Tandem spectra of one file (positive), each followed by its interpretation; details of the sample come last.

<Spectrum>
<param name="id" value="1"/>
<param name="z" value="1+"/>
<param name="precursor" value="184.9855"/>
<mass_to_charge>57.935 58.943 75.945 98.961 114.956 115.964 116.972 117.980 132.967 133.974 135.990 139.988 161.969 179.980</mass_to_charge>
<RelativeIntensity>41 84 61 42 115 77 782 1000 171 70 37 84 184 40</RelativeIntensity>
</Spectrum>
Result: Reads as inorganic or metal-containing ion. Confidence 0.80. tR 1.1 min.

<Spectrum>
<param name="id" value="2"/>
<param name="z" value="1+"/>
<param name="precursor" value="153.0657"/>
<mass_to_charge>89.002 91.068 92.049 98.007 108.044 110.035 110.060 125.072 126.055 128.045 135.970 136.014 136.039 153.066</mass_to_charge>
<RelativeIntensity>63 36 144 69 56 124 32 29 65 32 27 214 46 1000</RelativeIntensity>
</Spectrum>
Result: The ion is C7H9N2O2+. tR 1.1 min.

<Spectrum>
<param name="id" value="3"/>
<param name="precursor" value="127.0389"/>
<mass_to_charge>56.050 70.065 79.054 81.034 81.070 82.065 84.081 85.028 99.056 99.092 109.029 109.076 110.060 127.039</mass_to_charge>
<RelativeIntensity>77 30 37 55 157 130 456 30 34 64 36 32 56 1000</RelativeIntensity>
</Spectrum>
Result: Losses from the precursor: CH2O2 to 81.034. Low-mass fragments fit 109.029 C6H5O2+, 85.028 C4H5O2+, 81.034 C5H5O+, 79.054 C6H7+. No formula scored well. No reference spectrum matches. tR 1.2 min.

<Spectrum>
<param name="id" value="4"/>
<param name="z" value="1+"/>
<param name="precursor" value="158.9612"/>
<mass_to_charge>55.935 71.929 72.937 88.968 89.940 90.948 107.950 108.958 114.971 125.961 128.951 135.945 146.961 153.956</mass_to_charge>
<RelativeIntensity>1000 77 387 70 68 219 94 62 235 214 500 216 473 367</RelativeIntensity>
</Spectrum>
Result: Reads as inorganic or metal-containing ion. Confidence 0.80. tR 1.2 min.

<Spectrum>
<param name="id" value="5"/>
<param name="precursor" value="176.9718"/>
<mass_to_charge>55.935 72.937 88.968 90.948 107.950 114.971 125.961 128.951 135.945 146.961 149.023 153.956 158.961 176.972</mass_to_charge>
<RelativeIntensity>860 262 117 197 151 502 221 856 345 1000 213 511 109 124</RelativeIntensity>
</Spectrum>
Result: Reads as inorganic or metal-containing ion. Confidence 0.80. tR 1.2 min.

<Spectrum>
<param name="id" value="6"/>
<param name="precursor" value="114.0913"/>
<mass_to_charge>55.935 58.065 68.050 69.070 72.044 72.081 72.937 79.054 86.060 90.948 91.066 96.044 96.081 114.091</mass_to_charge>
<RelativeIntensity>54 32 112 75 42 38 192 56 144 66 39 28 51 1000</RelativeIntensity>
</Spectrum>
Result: Ion C6H12NO+, likely [M+H]+ of C6H11NO; structure open. Confidence 0.73. tR 1.3 min.
Structure candidates for C6H11NO [M+H]+, most likely first: Caprolactam, OC1=NCCCCC1: 0.42; cyclopentanecarboxamide, NC(=O)C1CCCC1: 0.03; 2-hydroxyhexanenitrile, CCCCC(O)C#N: 0.03; other: 0.52
Peak assignments: 58.065 = C3H8N+; 68.050 = C4H6N+; 69.070 = C5H9+; 72.044 = C3H6NO+; 72.081 = C4H10N+; 79.054 = C6H7+; 86.060 = C4H8NO+; 96.081 = C6H10N+; 114.091 = C6H12NO+ (precursor)

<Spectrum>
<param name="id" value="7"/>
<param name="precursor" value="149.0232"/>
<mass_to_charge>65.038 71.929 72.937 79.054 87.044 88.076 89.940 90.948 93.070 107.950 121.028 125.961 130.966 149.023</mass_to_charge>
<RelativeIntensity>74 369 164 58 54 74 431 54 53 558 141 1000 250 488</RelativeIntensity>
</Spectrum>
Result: The ion is C8H5O3+. Possibly formed in the source. Some main peaks are unassigned, so the spectrum may be mixed. tR 1.3 min.

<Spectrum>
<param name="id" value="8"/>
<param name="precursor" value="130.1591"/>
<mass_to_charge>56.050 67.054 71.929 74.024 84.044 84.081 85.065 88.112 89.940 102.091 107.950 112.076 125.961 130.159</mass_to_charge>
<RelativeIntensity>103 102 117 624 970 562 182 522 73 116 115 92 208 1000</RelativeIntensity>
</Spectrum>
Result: Tentative composition C8H20N+. Some main peaks are unassigned, so the spectrum may be mixed. tR 1.3 min.

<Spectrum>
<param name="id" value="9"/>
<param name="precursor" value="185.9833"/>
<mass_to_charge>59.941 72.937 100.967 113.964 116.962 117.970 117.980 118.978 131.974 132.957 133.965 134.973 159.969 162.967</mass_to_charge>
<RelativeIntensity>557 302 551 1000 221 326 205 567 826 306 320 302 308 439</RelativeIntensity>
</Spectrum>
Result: Reads as inorganic or metal-containing ion. Confidence 0.80. tR 1.4 min.

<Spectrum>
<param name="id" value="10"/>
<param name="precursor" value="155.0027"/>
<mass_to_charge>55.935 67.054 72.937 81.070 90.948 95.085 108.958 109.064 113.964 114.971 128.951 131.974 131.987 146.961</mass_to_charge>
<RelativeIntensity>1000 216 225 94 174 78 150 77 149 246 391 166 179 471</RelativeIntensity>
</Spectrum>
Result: Reads as inorganic or metal-containing ion. Confidence 0.80. tR 1.4 min.

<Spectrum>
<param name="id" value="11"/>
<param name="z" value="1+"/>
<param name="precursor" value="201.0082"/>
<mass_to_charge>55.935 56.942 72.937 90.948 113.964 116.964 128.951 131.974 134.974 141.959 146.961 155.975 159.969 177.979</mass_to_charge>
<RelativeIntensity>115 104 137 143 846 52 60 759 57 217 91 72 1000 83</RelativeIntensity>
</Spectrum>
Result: Reads as inorganic or metal-containing ion. Confidence 0.80. tR 1.5 min.

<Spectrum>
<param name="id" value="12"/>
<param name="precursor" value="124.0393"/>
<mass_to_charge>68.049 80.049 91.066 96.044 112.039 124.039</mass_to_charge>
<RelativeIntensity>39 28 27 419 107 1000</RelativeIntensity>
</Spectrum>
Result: Ion C6H6NO2+, likely [M+H]+ of C6H5NO2; structure open. Confidence 0.79. tR 1.5 min.
Peak assignments: 68.049 = C4H6N+; 80.049 = C5H6N+; 96.044 = C5H6NO+; 124.039 = C6H6NO2+ (precursor)

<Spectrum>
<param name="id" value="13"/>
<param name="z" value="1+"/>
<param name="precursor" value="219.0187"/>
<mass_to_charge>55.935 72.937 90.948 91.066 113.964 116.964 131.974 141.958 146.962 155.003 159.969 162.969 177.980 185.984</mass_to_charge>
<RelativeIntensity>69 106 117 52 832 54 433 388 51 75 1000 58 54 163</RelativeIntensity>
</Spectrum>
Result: Reads as inorganic or metal-containing ion. Confidence 0.80. tR 1.5 min.

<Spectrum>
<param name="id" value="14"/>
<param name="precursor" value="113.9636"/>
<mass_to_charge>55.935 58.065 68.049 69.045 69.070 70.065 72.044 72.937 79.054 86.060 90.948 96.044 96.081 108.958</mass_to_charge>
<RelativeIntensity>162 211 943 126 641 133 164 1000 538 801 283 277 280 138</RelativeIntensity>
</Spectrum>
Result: Probably not a sample metabolite as such: iron adduct ion, FeC2H4NO+. Confidence 0.97. tR 1.6 min.

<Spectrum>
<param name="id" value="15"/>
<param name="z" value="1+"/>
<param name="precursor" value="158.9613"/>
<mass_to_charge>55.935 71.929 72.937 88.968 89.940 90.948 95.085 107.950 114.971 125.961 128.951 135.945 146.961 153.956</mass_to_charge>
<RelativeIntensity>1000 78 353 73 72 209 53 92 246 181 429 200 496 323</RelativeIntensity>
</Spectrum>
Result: Reads as inorganic or metal-containing ion. Confidence 0.80. tR 1.7 min.

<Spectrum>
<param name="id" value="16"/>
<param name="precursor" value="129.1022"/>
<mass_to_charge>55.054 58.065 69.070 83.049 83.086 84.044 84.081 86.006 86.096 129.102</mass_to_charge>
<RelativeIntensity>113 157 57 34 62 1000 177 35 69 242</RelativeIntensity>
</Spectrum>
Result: Ion C6H13N2O+, likely [M+H]+ of C6H12N2O; structure open. Confidence 0.70. tR 1.8 min.
Peak assignments: 55.054 = C4H7+; 58.065 = C3H8N+; 69.070 = C5H9+; 84.044 = C4H6NO+; 84.081 = C5H10N+; 86.096 = C5H12N+; 129.102 = C6H13N2O+ (precursor)

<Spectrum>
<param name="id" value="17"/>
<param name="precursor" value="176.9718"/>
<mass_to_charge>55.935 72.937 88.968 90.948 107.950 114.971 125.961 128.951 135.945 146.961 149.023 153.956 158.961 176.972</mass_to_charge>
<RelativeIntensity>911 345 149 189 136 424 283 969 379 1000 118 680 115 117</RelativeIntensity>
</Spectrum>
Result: Reads as inorganic or metal-containing ion. Confidence 0.80. tR 1.8 min.

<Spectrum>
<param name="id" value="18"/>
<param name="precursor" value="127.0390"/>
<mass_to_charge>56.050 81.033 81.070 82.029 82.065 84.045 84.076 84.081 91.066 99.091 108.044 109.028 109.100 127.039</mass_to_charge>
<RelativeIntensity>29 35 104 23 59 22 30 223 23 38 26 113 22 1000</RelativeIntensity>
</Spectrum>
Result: Losses from the precursor: H2O to 109.028, CH2O2 to 81.033. Low-mass fragments fit 109.028 C6H5O2+, 82.029 C4H4NO+, 81.033 C5H5O+. No formula scored well. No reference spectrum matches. tR 1.8 min.

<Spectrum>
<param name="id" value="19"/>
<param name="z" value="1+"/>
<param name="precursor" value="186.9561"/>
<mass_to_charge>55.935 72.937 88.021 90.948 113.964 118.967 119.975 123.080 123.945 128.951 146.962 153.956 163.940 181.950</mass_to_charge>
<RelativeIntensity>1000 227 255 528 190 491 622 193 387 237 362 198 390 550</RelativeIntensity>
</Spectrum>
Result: Reads as inorganic or metal-containing ion. Confidence 0.80. tR 1.8 min.

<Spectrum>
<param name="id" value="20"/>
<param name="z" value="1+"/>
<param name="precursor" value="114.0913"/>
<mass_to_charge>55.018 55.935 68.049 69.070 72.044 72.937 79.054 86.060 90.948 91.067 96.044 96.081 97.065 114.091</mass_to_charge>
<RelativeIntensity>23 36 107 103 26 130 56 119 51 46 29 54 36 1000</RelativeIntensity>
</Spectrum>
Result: Tentatively Caprolactam, OC1=NCCCCC1 (C6H11NO, [M+H]+). Confidence 0.65. tR 1.9 min.
Structure candidates, most likely first: Caprolactam, OC1=NCCCCC1 as [M+H]+: 0.65; Aminocaproic acid, NCCCCCC(=O)O as [M+H-H2O]+: 0.04; other: 0.31
Peak assignments: 55.018 = C3H3O+; 68.049 = C4H6N+; 69.070 = C5H9+; 72.044 = C3H6NO+; 79.054 = C6H7+; 86.060 = C4H8NO+; 96.081 = C6H10N+; 97.065 = C6H9O+; 114.091 = C6H12NO+ (precursor)

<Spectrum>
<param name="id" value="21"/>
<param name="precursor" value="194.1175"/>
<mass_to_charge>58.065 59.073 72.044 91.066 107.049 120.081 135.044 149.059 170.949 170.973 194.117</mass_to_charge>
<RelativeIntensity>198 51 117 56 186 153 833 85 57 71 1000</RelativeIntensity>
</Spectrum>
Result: Tentatively (4-carboxyphenyl)methyl-trimethylazanium, C[N+](C)(C)Cc1ccc(C(=O)O)cc1 (C11H16NO2, [M]+). Confidence 0.54. tR 1.9 min.
Structure candidates for C11H16NO2 [M]+, most likely first: (4-carboxyphenyl)methyl-trimethylazanium, C[N+](C)(C)Cc1ccc(C(=O)O)cc1: 0.54; (3-carboxyphenyl)methyl-trimethylazanium, C[N+](C)(C)Cc1cccc(C(=O)O)c1: 0.06; other: 0.40
Peak assignments: 58.065 = C3H8N+; 72.044 = C3H6NO+; 107.049 = C7H7O+; 120.081 = C8H10N+; 135.044 = C8H7O2+; 149.059 = C9H9O2+; 194.117 = C11H16NO2+ (precursor)

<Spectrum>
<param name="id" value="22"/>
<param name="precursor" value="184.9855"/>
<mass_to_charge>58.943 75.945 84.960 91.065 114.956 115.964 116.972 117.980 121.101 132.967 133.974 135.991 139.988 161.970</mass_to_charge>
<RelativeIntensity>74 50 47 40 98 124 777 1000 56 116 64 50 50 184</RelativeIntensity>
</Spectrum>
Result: Reads as inorganic or metal-containing ion. Confidence 0.80. tR 1.9 min.

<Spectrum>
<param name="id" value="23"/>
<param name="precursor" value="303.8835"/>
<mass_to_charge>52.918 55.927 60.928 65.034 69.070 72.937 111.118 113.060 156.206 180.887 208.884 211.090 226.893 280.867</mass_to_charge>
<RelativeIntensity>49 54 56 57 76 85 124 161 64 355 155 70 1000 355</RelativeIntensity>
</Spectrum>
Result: Reads as inorganic or metal-containing ion. Confidence 0.80. tR 1.9 min.

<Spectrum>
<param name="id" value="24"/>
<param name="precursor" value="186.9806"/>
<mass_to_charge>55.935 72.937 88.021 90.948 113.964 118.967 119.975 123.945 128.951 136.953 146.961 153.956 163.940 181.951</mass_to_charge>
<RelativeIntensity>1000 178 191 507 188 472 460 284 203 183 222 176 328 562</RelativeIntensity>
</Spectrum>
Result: Reads as inorganic or metal-containing ion. Confidence 0.80. tR 2.0 min.

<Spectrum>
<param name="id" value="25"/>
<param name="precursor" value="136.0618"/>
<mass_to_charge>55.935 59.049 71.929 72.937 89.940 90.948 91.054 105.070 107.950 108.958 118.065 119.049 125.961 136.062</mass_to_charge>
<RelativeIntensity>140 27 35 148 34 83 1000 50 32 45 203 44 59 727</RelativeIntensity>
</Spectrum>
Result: The ion is C5H6N5+. Some main peaks are unassigned, so the spectrum may be mixed. tR 2.0 min.

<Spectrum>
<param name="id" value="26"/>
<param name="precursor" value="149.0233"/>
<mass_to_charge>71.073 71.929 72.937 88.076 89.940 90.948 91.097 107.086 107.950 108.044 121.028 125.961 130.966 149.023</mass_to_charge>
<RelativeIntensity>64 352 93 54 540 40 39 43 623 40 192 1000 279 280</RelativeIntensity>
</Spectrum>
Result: The ion is C8H5O3+. Possibly formed in the source. Some main peaks are unassigned, so the spectrum may be mixed. tR 2.2 min.

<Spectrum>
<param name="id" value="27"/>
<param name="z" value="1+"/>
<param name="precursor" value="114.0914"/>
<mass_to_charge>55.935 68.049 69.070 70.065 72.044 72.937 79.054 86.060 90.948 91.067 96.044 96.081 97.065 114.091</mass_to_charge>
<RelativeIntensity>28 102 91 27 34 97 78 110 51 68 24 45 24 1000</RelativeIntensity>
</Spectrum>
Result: Ion C6H12NO+, likely [M+H]+ of C6H11NO; structure open. Confidence 0.71. tR 2.2 min.
Structure candidates for C6H11NO [M+H]+, most likely first: Caprolactam, OC1=NCCCCC1: 0.41; cyclopentanecarboxamide, NC(=O)C1CCCC1: 0.03; 2-hydroxyhexanenitrile, CCCCC(O)C#N: 0.03; other: 0.53
Peak assignments: 68.049 = C4H6N+; 69.070 = C5H9+; 70.065 = C4H8N+; 72.044 = C3H6NO+; 79.054 = C6H7+; 86.060 = C4H8NO+; 96.081 = C6H10N+; 97.065 = C6H9O+; 114.091 = C6H12NO+ (precursor)

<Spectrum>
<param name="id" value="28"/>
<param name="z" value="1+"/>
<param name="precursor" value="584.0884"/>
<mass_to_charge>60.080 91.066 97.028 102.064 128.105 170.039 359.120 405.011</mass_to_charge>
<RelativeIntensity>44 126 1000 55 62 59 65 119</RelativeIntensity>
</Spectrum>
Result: [M+NH4]+ of C15H24N2O17P2; a weak lead is Uridine diphosphate glucose, O=c1nc(O)ccn1C1OC(COP(=O)(O)OP(=O)(O)OC2OC(CO)C(O)C(O)C2O)C(O)C1O or something close to it. Likely class: Pyrimidine nucleotides. Confidence 0.66. tR 2.2 min.
Structure candidates for C15H24N2O17P2 [M+NH4]+, most likely first: Uridine diphosphate glucose, O=c1nc(O)ccn1C1OC(COP(=O)(O)OP(=O)(O)OC2OC(CO)C(O)C(O)C2O)C(O)C1O: 0.46; O=c1ccn(C2OC(COP(=O)(O)OP(=O)(O)OC3OC(C(O)CO)C(O)C3O)C(O)C2O)c(=O)[nH]1: 0.04; other: 0.50
Peak assignments: 60.080 = C3H10N+; 97.028 = C5H5O2+; 359.120 = C11H24N2O9P+; 405.011 = C12H13N3O9P2+•

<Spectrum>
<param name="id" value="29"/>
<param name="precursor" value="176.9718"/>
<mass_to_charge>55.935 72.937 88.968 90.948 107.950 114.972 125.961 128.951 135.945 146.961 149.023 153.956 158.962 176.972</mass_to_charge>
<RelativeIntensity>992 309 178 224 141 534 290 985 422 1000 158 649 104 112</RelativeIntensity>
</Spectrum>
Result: Reads as inorganic or metal-containing ion. Confidence 0.80. tR 2.3 min.

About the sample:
Species: Mus musculus
Acquired on: Q Exactive
This injection: extract: 70% methanol; genotype: wild type; material: gallbladder
Project: BAAT knockout mouse metabolome
Keywords: Mouse, bile acid, BAAT
Accession: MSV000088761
